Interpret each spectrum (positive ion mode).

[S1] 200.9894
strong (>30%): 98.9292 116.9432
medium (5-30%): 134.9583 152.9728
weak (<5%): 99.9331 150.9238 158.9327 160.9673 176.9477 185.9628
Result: Likely inorganic or metal-containing ion. tR 30 s.

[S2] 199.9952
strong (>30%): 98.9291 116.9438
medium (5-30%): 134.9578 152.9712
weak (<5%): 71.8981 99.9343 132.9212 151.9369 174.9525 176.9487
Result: Likely inorganic or metal-containing ion. tR 35 s.

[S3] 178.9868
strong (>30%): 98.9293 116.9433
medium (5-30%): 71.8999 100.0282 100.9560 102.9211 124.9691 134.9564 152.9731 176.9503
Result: Likely inorganic or metal-containing ion. tR 53 s.

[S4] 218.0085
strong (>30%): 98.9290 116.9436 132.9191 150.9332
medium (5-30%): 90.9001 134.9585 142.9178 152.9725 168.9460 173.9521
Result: Likely inorganic or metal-containing ion. tR 58 s.

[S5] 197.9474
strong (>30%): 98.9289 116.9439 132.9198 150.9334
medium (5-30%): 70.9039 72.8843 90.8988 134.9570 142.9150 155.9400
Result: Likely inorganic or metal-containing ion. tR 102 s.

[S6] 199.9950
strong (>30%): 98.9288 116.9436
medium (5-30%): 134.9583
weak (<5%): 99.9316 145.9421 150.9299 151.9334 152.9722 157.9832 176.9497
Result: Likely inorganic or metal-containing ion. tR 144 s.

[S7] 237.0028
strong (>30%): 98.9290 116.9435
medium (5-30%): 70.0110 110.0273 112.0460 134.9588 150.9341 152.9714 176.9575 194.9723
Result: Likely inorganic or metal-containing ion. tR 170 s.

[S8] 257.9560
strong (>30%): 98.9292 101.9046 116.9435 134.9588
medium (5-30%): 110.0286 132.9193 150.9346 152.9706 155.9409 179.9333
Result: Likely inorganic or metal-containing ion. tR 198 s.

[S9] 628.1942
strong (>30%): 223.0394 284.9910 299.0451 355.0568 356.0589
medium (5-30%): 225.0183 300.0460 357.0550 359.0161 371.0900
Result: Tentative formulas, best first: C30H36ClNNaO10+, score 0.08. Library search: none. tR 394 s.

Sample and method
MS platform: impact HD
Run type: blank
Title: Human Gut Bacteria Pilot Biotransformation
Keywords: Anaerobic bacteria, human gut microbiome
